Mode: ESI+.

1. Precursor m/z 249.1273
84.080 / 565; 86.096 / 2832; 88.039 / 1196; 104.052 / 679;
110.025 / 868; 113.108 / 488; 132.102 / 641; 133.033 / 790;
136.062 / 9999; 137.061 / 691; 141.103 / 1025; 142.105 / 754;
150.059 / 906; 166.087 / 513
The ion is C10H21N2O3S+. A better scan would help confirm this. Retention 76 s.

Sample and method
Source given for the study: multiple bacteria species
Instrument: maXis
Preparation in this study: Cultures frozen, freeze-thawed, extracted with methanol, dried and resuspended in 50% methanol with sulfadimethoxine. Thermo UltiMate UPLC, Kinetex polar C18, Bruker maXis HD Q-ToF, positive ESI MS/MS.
Study design: Human-associated bacterial isolates (about 200 strains) were cultured anaerobically in two media containing bile salts, with uninoculated media controls and extraction blanks. The study asks which conjugated bile acids the bacteria produce.
Method: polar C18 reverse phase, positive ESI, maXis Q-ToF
Medium: fecal culture medium with bile salts
Material: bacterial culture
Extract: methanol
Time: 72 h anaerobic incubation
Data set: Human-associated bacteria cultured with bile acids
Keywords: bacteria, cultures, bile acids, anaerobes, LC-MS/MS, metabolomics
